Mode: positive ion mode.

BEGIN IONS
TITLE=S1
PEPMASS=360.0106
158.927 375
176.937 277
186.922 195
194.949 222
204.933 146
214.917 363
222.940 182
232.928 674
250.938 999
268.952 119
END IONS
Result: Reads as inorganic or metal-containing ion. Confidence 0.80. Eluted at 0.2 min.

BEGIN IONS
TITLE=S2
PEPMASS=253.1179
103.054 112 C8H7+
120.081 999 C8H10N+
121.083 109
131.049 49 C9H7O+
166.086 187 C9H12NO2+ (C3H5NO2 lost)
END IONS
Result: [M+H]+ of C12H16N2O4; a weak lead is Ser-phe, NC(CO)C(=O)NC(Cc1ccccc1)C(=O)O or something close to it. Confidence 0.68. Eluted at 0.9 min.
Possible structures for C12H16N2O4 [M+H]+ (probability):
Ser-phe, NC(CO)C(=O)NC(Cc1ccccc1)C(=O)O 68%
other 32%

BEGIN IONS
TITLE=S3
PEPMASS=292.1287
107.050 139 C7H7O+
118.065 100 C8H8N+
120.080 169 C8H10N+
130.068 106
144.080 269 C10H10N+
146.060 519 C9H8NO+
159.091 234 C10H11N2+
170.059 131 C11H8NO+
188.070 999 C11H10NO2+
205.095 108
END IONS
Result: [M+H]+ of C14H17N3O4; a weak lead is NC(CO)C(=O)NC(Cc1c[nH]c2ccccc12)C(=O)O or something close to it. Confidence 0.68. Eluted at 1.6 min.
Possible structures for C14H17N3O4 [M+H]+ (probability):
NC(CO)C(=O)NC(Cc1c[nH]c2ccccc12)C(=O)O 68%
other 32%

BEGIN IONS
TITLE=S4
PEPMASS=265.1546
72.083 286
103.055 93 C8H7+
116.070 58 C5H10NO2+
120.081 999 C8H10N+
166.084 134
END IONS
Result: Ion C14H21N2O3+, likely [M+H]+ of C14H20N2O3; structure open. Likely class: Carboxylic acids and derivatives. Confidence 0.99. Eluted at 2.2 min.
Possible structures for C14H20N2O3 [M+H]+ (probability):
Valylphenylalanine, CC(C)C(N)C(=O)NC(Cc1ccccc1)C(=O)O 10%
other 90%

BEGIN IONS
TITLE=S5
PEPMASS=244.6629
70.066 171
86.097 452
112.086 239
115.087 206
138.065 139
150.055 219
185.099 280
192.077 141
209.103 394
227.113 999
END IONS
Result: Formula: undetermined. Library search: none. Eluted at 2.4 min.

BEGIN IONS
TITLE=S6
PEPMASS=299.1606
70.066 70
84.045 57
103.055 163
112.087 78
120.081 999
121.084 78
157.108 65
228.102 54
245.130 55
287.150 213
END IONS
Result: Low-mass fragments fit 157.108 C6H13N4O+, 120.081 C8H10N+, 103.055 C8H7+. Ranked ion formulas (unconfirmed): C14H23N2O5+ (score 0.13, explains 36%). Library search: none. Eluted at 2.7 min.

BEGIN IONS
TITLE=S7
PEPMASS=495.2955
112.112 74 C7H14N+
155.118 110 C8H15N2O+
225.090 94 C15H13O2+
350.175 59 C22H24NO3+
421.212 88 C25H29N2O4+ (C3H10N2 lost)
452.255 82 C26H34N3O4+ (C2H5N lost)
466.270 305 C27H36N3O4+ (CH3N lost)
467.274 101
478.270 124 C28H36N3O4+ (NH3 lost)
495.297 999 C28H39N4O4+ (precursor)
END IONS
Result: Ion C28H39N4O4+, likely [M+H]+ of C28H38N4O4; structure open. Likely class: Macrolactams. Confidence 0.76. Eluted at 2.8 min.
Possible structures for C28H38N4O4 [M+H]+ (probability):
O=C1CC2NCCCNCCCCN(CCCN1)C(=O)CCc1ccc(O)c(c1)Oc1ccc2cc1 (in silico) 17%
other 83%

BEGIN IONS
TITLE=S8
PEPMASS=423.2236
119.051 53
132.103 60
136.075 999 C8H10NO+
137.079 87
147.044 53 C9H7O2+
181.096 242 C9H13N2O2+
197.127 67 C10H17N2O2+
202.084 57
242.149 141 C11H20N3O3+
243.135 119
END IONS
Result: [M+H]+ of C20H30N4O6; a weak lead is Tyr-Gln-Leu, CC(C)CC(NC(=O)C(CCC(N)=O)NC(=O)C(N)Cc1ccc(O)cc1)C(=O)O or something close to it. Likely class: Carboxylic acids and derivatives. Confidence 0.52. Eluted at 2.9 min.
Possible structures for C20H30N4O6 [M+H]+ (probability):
Tyr-Gln-Leu, CC(C)CC(NC(=O)C(CCC(N)=O)NC(=O)C(N)Cc1ccc(O)cc1)C(=O)O 34%
Tyr-Gln-Ile, CCC(C)C(NC(=O)C(CCC(N)=O)NC(=O)C(N)Cc1ccc(O)cc1)C(=O)O 11%
other 55%

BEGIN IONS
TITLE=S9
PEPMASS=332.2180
86.097 223 C5H12N+
87.057 50
128.106 138 C7H14NO+
173.128 999 C8H17N2O2+
174.133 44
END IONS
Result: [M+H]+ of C15H29N3O5; a weak lead is Ser-Ile-Leu, CCC(C)C(NC(=O)C(N)CO)C(=O)NC(CC(C)C)C(=O)O or something close to it. Confidence 0.51. Eluted at 3.0 min.
Possible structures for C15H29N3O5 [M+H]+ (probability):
Ser-Ile-Ile, CCC(C)C(NC(=O)C(NC(=O)C(N)CO)C(C)CC)C(=O)O 16%
Ser-Ile-Leu, CCC(C)C(NC(=O)C(N)CO)C(=O)NC(CC(C)C)C(=O)O 10%
Ser-Leu-Leu, CC(C)CC(NC(=O)C(CC(C)C)NC(=O)C(N)CO)C(=O)O 4%
Ser-Leu-Ile, CCC(C)C(NC(=O)C(CC(C)C)NC(=O)C(N)CO)C(=O)O 4%
other 66%

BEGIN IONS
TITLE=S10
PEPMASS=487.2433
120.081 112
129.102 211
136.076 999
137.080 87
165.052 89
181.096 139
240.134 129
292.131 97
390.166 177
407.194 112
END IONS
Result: Low-mass fragments fit 136.076 C8H10NO+, 129.102 C6H13N2O+, 120.081 C8H10N+. Formula: undetermined. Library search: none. Eluted at 3.0 min.

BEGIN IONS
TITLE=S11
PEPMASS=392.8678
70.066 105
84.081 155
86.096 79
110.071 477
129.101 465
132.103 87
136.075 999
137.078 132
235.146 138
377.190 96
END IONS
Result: Low-mass fragments fit 136.075 C8H10NO+, 110.071 C5H8N3+, 86.096 C5H12N+. Formula: undetermined. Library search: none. Eluted at 3.1 min.

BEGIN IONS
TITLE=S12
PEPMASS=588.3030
70.066 120
166.086 295 C9H12NO2+
169.133 932 C9H17N2O+
181.097 187 C9H13N2O2+
197.128 737 C10H17N2O2+
209.092 236 C10H13N2O3+
263.138 999 C14H19N2O3+
264.141 160
326.171 632 C15H24N3O5+
588.301 235 C29H42N5O8+ (precursor)
END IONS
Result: Likely CC(C)C(NC(=O)C1CCCN1)C(=O)NC(CCC(=O)O)C(=O)N1CCCC1C(=O)NC(Cc1ccccc1)C(=O)O or a close isomer (C29H41N5O8, [M+H]+). Confidence 0.80. Eluted at 3.3 min.
Possible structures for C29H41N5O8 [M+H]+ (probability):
CC(C)C(NC(=O)C1CCCN1)C(=O)NC(CCC(=O)O)C(=O)N1CCCC1C(=O)NC(Cc1ccccc1)C(=O)O 80%
other 20%

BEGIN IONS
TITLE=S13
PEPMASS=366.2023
86.097 318 C5H12N+
120.081 251 C8H10N+
128.108 108
166.088 84
173.128 999 C8H17N2O2+
174.130 67
END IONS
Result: [M+H]+ of C18H27N3O5; a weak lead is Ser-Leu-Phe, CC(C)CC(NC(=O)C(N)CO)C(=O)NC(Cc1ccccc1)C(=O)O or something close to it. Confidence 0.53. Eluted at 3.3 min.
Possible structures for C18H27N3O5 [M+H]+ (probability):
Ser-Leu-Phe, CC(C)CC(NC(=O)C(N)CO)C(=O)NC(Cc1ccccc1)C(=O)O 26%
Ser-Ile-Phe, CCC(C)C(NC(=O)C(N)CO)C(=O)NC(Cc1ccccc1)C(=O)O 7%
other 67%

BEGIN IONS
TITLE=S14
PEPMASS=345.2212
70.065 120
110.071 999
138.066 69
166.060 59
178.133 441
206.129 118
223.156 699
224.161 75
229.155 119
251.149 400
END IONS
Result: Probably not a sample metabolite as such: magnesium adduct ion, MgC13H34N2O5Na+. Confidence 0.51. Eluted at 3.7 min.

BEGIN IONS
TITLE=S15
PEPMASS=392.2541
86.097 149 C5H12N+
120.081 999 C8H10N+
121.083 86
233.165 140 C14H21N2O+
END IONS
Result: [M+H]+ of C21H33N3O4; a weak lead is Phe-Leu-Ile, CCC(C)C(NC(=O)C(CC(C)C)NC(=O)C(N)Cc1ccccc1)C(=O)O or something close to it. Likely class: Polypeptides. Confidence 0.53. Eluted at 3.8 min.

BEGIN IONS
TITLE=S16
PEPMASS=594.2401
208.064 215 C7H14NO4S+
227.143 176 C16H19O+
253.157 165 C18H21O+
335.236 889 C24H31O+
336.240 267
353.247 299 C24H33O2+
460.252 651 C22H38NO9+
461.252 289
478.262 999 C22H40NO10+
479.265 382
END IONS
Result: Ion C26H44NO10S2+, likely [M+H]+ of C26H43NO10S2; structure open. Confidence 0.86. Eluted at 3.8 min.
Possible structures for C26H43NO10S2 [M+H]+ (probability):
CC(CCC(=O)NCCS(=O)(=O)O)C1CCC2C3C(=O)CC4CC(OS(=O)(=O)O)CCC4(C)C3CC(O)C12C (in silico) 4%
CC(CCC(=O)NCCS(=O)(=O)O)C1CCC2C3C(OS(=O)(=O)O)CC4CC(=O)CCC4(C)C3CC(O)C12C (in silico) 3%
CC(CCC(=O)NCCS(=O)(=O)O)C1CCC2C3C(O)CC4CC(=O)CCC4(C)C3CC(OS(=O)(=O)O)C12C (in silico) 3%
other 90%

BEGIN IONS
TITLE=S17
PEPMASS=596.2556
126.021 139 C2H8NO3S+
208.063 112 C7H14NO4S+
227.143 108 C16H19O+
319.242 181 C24H31+
337.252 515 C24H33O+
338.256 128
462.267 999 C22H40NO9+
463.271 334
464.270 84
554.247 86
END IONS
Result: [M+H]+ of C26H45NO10S2; a weak lead is 3-Sulfocholyltaurine, CC(CCC(=O)NCCS(=O)(=O)O)C1CCC2C3C(O)CC4CC(OS(=O)(=O)O)CCC4(C)C3CC(O)C12C or something close to it. Confidence 0.53. Eluted at 4.0 min.
Possible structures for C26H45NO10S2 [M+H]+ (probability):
3-Sulfocholyltaurine, CC(CCC(=O)NCCS(=O)(=O)O)C1CCC2C3C(O)CC4CC(OS(=O)(=O)O)CCC4(C)C3CC(O)C12C 40%
CC(CCC(=O)NCCS(=O)(=O)O)C1CCC2C3C(OS(=O)(=O)O)CC4CC(O)CCC4(C)C3CC(O)C12C 13%
CC(CCC(=O)NCCS(=O)(=O)O)C1CCC2C3C(OS(=O)(=O)O)C(O)C4CC(O)CCC4(C)C3CCC12C 6%
other 41%

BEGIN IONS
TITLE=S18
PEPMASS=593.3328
343.165 999 C19H23N2O4+
344.171 540 C19H24N2O4+•
345.175 106
466.234 53 C26H32N3O5+
467.240 53
468.249 91 C26H34N3O5+
469.255 65
591.318 165
593.333 123 C33H45N4O6+ (precursor)
END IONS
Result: Ion C33H45N4O6+, likely [M+H]+ of C33H44N4O6; structure open. Confidence 0.88. Eluted at 4.2 min.
Possible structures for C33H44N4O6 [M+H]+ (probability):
CCC1=C(C)C(=O)NC1CC1=NC(=Cc2[nH]c(CC3NC(=O)C(CC)C3C)c(C)c2CCC(=O)O)C(CCC(=O)O)=C1C (in silico) 12%
CCC=C(C)C(Cc1[nH]c(C=C2N=C(CC3NC(=O)C(C)=C3CC)C(C)=C2CCC(=O)O)c(CCC(=O)O)c1C)NC=O 4%
other 84%

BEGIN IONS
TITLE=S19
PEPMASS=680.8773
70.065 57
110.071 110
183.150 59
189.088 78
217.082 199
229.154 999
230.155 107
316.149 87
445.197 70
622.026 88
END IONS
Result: Low-mass fragments fit 110.071 C5H8N3+, 70.065 C4H8N+. Formula: undetermined. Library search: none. Eluted at 4.2 min.

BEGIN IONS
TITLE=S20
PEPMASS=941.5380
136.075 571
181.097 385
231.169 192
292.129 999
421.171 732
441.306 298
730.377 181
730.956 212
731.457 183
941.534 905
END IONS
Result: Low-mass fragments fit 136.075 C8H10NO+. Formula: undetermined. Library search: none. Eluted at 4.4 min.

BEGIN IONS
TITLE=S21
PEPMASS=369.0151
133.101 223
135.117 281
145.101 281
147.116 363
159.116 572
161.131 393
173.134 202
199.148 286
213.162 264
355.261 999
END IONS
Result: Low-mass fragments fit 159.116 C12H15+, 145.101 C11H13+, 135.117 C10H15+, 133.101 C10H13+. Formula: undetermined. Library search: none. Eluted at 4.8 min.

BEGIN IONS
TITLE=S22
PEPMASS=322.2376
122.060 43 C7H8NO+
123.067 96 C7H9NO+•
136.081 70
179.129 130
193.142 49
262.214 73
290.211 744 C18H28NO2+ (CH4O lost)
291.216 83
304.223 84
322.237 999 C19H32NO3+ (precursor)
END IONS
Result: Ion C19H32NO3+, likely [M+H]+ of C19H31NO3; structure open. This scan alone may not settle the call. Confidence 0.91. Eluted at 4.8 min.
Possible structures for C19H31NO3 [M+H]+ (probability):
Penicolinate D, COC(=O)c1ccc(CCCCCCCCCCC(C)O)cn1 9%
CCCCCCCCC1CCC(O)c2[nH]c(C)c(OC)c(=O)c21 3%
other 88%

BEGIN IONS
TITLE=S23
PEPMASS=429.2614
145.102 30 C11H13+
159.116 23 C12H15+
213.163 24 C16H21+
335.233 26 C22H32NaO+ (C2H6O4 lost)
353.247 59 C24H33O2+ (H5NaO3 lost)
354.255 22 C24H34O2+•
413.311 30
427.217 38
427.244 35
429.261 999 C24H38NaO5+ (precursor)
END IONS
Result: Tentatively 7-Ketodeoxycholic acid, CC(CCC(=O)O)C1CCC2C3C(=O)CC4CC(O)CCC4(C)C3CC(O)C12C (C24H38O5, [M+Na]+). Confidence 0.58. Eluted at 4.9 min.
Possible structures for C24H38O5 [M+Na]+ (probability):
7-Ketodeoxycholic acid, CC(CCC(=O)O)C1CCC2C3C(=O)CC4CC(O)CCC4(C)C3CC(O)C12C 58%
CC(CCC(=O)O)C1CC(=O)C2C3CCC4CC(O)CCC4(C)C3CC(O)C12C 5%
other 37%

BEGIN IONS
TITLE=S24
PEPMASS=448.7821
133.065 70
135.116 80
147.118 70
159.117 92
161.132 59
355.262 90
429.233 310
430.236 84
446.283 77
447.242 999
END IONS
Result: Low-mass fragments fit 161.132 C12H17+. Formula: undetermined. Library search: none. Eluted at 5.0 min.

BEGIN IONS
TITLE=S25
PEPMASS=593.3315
124.075 67 C7H10NO+
180.101 999 C10H14NO2+
181.104 119
303.170 662 C17H23N2O3+
304.171 102
343.167 135
344.169 125 C14H24N4O6+•
468.253 66 C31H34NO3+
END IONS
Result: Tentatively Urobilinogen, CCC1=C(C)C(Cc2[nH]c(Cc3[nH]c(CC4NC(=O)C(C)=C4CC)c(C)c3CCC(=O)O)c(CCC(=O)O)c2C)NC1=O (C33H44N4O6, [M+H]+). Confidence 0.65. Eluted at 5.4 min.
Possible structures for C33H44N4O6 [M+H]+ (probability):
Urobilinogen, CCC1=C(C)C(Cc2[nH]c(Cc3[nH]c(CC4NC(=O)C(C)=C4CC)c(C)c3CCC(=O)O)c(CCC(=O)O)c2C)NC1=O 65%
CCC1=C(C)C(Cc2[nH]c(Cc3[nH]c(CC4NC(=O)C(CC)=C4C)c(C)c3CCC(=O)O)c(CCC(=O)O)c2C)NC1=O 6%
other 29%

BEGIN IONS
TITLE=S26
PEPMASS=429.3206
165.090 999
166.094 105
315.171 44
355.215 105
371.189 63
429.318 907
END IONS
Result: Ranked ion formulas (unconfirmed): C24H45O6+ (score 0.35, explains 47%). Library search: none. Eluted at 7.4 min.

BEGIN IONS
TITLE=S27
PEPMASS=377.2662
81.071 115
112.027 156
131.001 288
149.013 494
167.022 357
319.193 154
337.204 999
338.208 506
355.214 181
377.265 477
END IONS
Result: Composition C21H38NaO4+; not identified further. This ion alone may not settle the call. Much of the strong signal is not assigned to this ion. Eluted at 7.6 min.

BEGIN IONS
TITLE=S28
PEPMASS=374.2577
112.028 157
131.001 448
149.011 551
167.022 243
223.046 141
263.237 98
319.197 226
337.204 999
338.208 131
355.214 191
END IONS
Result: Formula: undetermined. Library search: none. Eluted at 7.6 min.

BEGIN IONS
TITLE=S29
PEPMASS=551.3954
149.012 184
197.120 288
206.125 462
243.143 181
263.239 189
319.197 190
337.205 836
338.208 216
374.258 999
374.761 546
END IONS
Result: Formula: undetermined. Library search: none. Eluted at 7.7 min.

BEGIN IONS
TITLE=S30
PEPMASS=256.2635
88.076 104 C4H10NO+
102.093 62
116.106 67 C6H14NO+
144.136 20
214.218 20
256.263 999 C16H34NO+ (precursor)
END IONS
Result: [M+H]+ of C16H33NO; a weak lead is Palmitamide, CCCCCCCCCCCCCCCC(N)=O or something close to it. Confidence 0.57. Eluted at 7.8 min.
Possible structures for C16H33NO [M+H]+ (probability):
Palmitamide, CCCCCCCCCCCCCCCC(N)=O 26%
N-ethyltetradecanamide, CCCCCCCCCCCCCC(=O)NCC 4%
other 70%

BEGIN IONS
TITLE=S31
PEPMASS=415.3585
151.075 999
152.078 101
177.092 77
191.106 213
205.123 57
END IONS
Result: Ranked ion formulas (unconfirmed): C28H47O2+ (score 0.31, explains 48%). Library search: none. Eluted at 8.7 min.

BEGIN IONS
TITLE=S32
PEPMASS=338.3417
83.086 734 C6H11+
95.086 600 C7H11+
97.101 711 C7H13+
100.077 544
114.092 562 C6H12NO+
121.101 650 C9H13+
135.116 916 C10H15+
149.133 766 C11H17+
303.305 526 C22H39+ (H2O + NH3 lost)
338.341 999 C22H44NO+ (precursor)
END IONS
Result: Ion C22H44NO+, likely [M+H]+ of C22H43NO; structure open. Confidence 0.96. Eluted at 9.2 min.

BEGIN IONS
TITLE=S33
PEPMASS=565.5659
281.293 179
282.280 729 C18H36NO+
283.284 260
299.303 147
309.326 104 C20H41N2+
310.310 999 C20H40NO+
311.314 208
327.337 203 C20H43N2O+
328.339 57
565.567 98 C36H73N2O2+ (precursor)
END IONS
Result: Likely N-[2-(hexadecanoylamino)ethyl]octadecanamide, CCCCCCCCCCCCCCCCCC(=O)NCCNC(=O)CCCCCCCCCCCCCCC or a close isomer (C36H72N2O2, [M+H]+). Confidence 0.73. Eluted at 9.5 min.
Possible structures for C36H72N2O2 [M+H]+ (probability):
N-[2-(hexadecanoylamino)ethyl]octadecanamide, CCCCCCCCCCCCCCCCCC(=O)NCCNC(=O)CCCCCCCCCCCCCCC 73%
other 27%

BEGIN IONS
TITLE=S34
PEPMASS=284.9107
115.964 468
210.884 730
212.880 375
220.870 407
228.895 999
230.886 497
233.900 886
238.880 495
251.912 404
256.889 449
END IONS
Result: Reads as inorganic or metal-containing ion. Confidence 0.80. Eluted at 10.3 min.

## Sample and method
Organism or sample type: Mus musculus
Mass spectrometer: impact
Method: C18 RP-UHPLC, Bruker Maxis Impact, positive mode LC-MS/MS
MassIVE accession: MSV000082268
